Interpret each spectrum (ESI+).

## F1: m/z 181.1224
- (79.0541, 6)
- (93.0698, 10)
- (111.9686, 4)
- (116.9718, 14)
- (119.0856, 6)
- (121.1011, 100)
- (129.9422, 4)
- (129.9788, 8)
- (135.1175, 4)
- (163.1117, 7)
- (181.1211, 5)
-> C11H17O2+; most likely C11H16O2 as [M+H]+. No structure assigned. Elutes at 4.0 min.
Assigned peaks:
79.0541 C6H7+
93.0698 C7H9+ (loss of C4H8O2)
119.0856 C9H11+ (loss of C2H6O2)
121.1011 C9H13+ (loss of C2H4O2)
135.1175 C10H15+ (loss of CH2O2)
163.1117 C11H15O+ (loss of H2O)
181.1211 C11H17O2+ precursor

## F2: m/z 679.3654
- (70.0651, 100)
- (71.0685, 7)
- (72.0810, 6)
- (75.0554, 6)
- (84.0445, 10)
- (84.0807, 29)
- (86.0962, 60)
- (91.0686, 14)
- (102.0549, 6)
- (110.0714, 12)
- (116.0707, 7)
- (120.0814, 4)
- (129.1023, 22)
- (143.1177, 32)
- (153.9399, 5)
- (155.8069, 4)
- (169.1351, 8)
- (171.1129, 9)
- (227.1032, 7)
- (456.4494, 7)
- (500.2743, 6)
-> Tentative composition C32H51N6O10+. Another ion of the same compound would help confirm this. Elutes at 4.2 min.
Assigned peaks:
70.0651 C4H8N+
72.0810 C4H10N+
75.0554 C2H7N2O+
84.0445 C4H6NO+
84.0807 C5H10N+
86.0962 C5H12N+
102.0549 C4H8NO2+
110.0714 C5H8N3+
116.0707 C5H10NO2+
120.0814 C8H10N+
129.1023 C6H13N2O+
143.1177 C7H15N2O+
171.1129 C8H15N2O2+
500.2743 C27H38N3O6+

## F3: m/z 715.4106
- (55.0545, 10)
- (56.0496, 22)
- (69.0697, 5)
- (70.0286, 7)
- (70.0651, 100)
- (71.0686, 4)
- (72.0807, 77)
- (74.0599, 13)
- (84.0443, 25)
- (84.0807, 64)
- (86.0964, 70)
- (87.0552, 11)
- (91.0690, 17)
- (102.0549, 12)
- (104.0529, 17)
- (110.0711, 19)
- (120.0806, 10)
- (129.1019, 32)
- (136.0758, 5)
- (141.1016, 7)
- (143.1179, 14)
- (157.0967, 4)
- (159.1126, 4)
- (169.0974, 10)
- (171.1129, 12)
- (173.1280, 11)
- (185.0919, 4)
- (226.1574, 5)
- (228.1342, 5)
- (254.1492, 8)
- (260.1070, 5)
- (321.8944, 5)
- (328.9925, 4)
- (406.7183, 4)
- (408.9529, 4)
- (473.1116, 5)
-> Small ions: 171.1129 C8H15N2O2+, 169.0974 C8H13N2O2+, 143.1179 C7H15N2O+, 136.0758 C8H10NO+, 129.1019 C6H13N2O+, 120.0806 C8H10N+, 110.0711 C5H8N3+, 102.0549 C4H8NO2+, 87.0552 C3H7N2O+, 86.0964 C5H12N+, 84.0807 C5H10N+, 84.0443 C4H6NO+, 74.0599 C3H8NO+, 72.0807 C4H10N+, 70.0651 C4H8N+, 70.0286 C3H4NO+, 56.0496 C3H6N+, 55.0545 C4H7+. Elutes at 4.5 min.

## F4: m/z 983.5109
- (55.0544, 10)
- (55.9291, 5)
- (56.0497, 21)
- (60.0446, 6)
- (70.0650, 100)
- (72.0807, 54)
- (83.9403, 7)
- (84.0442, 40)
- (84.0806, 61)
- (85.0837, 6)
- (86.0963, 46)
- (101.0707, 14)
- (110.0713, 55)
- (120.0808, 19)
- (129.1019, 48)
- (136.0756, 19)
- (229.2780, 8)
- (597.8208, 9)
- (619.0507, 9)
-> Small ions: 136.0756 C8H10NO+, 129.1019 C6H13N2O+, 120.0808 C8H10N+, 110.0713 C5H8N3+, 101.0707 C4H9N2O+, 86.0963 C5H12N+, 84.0806 C5H10N+, 84.0442 C4H6NO+, 72.0807 C4H10N+, 70.0650 C4H8N+, 60.0446 C2H6NO+, 56.0497 C3H6N+, 55.0544 C4H7+. Elutes at 4.5 min.

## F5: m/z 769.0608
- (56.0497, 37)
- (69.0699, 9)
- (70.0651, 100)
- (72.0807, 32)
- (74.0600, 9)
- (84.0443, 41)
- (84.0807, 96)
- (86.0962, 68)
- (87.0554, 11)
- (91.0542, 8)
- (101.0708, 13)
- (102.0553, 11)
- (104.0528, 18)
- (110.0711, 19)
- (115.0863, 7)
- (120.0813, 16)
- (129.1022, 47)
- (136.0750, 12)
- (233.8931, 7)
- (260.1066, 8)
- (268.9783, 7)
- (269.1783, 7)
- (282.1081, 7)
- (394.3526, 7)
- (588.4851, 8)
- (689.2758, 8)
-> Small ions: 129.1022 C6H13N2O+, 120.0813 C8H10N+, 115.0863 C5H11N2O+, 110.0711 C5H8N3+, 102.0553 C4H8NO2+, 101.0708 C4H9N2O+, 91.0542 C7H7+, 87.0554 C3H7N2O+, 86.0962 C5H12N+, 84.0807 C5H10N+, 84.0443 C4H6NO+, 74.0600 C3H8NO+, 72.0807 C4H10N+, 70.0651 C4H8N+, 69.0699 C5H9+, 56.0497 C3H6N+. Elutes at 4.6 min.

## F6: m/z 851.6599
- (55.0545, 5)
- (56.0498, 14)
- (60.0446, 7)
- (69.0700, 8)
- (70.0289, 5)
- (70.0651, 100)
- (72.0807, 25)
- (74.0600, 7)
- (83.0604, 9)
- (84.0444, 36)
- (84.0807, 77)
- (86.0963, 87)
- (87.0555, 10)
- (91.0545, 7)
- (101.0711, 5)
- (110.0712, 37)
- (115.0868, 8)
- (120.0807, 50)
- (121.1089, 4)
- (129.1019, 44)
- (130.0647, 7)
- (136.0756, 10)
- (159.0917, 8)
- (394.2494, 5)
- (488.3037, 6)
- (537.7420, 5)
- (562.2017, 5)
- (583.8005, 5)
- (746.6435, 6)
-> Small ions: 159.0917 C10H11N2+, 136.0756 C8H10NO+, 130.0647 C9H8N+, 129.1019 C6H13N2O+, 120.0807 C8H10N+, 115.0868 C5H11N2O+, 110.0712 C5H8N3+, 91.0545 C7H7+, 87.0555 C3H7N2O+, 86.0963 C5H12N+, 84.0807 C5H10N+, 84.0444 C4H6NO+, 83.0604 C4H7N2+, 74.0600 C3H8NO+, 72.0807 C4H10N+, 70.0651 C4H8N+, 70.0289 C3H4NO+, 69.0700 C5H9+, 60.0446 C2H6NO+, 56.0498 C3H6N+. Elutes at 4.6 min.

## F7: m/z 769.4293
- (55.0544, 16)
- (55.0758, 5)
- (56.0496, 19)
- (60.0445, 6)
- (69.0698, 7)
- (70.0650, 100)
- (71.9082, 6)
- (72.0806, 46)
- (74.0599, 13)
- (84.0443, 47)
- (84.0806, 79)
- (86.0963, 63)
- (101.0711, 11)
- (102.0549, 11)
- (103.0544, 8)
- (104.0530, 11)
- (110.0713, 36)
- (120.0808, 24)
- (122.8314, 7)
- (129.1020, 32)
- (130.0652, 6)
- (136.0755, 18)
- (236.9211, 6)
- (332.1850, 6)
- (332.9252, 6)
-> Small ions: 136.0755 C8H10NO+, 130.0652 C9H8N+, 129.1020 C6H13N2O+, 120.0808 C8H10N+, 110.0713 C5H8N3+, 103.0544 C8H7+, 102.0549 C4H8NO2+, 101.0711 C4H9N2O+, 86.0963 C5H12N+, 84.0806 C5H10N+, 84.0443 C4H6NO+, 74.0599 C3H8NO+, 72.0806 C4H10N+, 70.0650 C4H8N+, 69.0698 C5H9+, 60.0445 C2H6NO+, 56.0496 C3H6N+, 55.0544 C4H7+. Elutes at 4.8 min.

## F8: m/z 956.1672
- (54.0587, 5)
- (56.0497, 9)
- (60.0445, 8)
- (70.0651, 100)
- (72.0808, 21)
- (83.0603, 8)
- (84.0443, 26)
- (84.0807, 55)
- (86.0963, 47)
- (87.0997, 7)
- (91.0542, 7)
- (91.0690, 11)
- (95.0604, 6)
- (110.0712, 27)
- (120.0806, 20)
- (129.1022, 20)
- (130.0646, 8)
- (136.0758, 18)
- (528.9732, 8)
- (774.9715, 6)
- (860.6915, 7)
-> Small ions: 136.0758 C8H10NO+, 130.0646 C9H8N+, 129.1022 C6H13N2O+, 120.0806 C8H10N+, 110.0712 C5H8N3+, 95.0604 C5H7N2+, 91.0542 C7H7+, 86.0963 C5H12N+, 84.0807 C5H10N+, 84.0443 C4H6NO+, 83.0603 C4H7N2+, 72.0808 C4H10N+, 70.0651 C4H8N+, 60.0445 C2H6NO+, 56.0497 C3H6N+. Elutes at 4.8 min.

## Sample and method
Source: Mus musculus
Instrument: Q Exactive
Run details: material: feces; genotype: Baat knockout; extract: 70% methanol
Data set: BAAT knockout mouse metabolome
Repository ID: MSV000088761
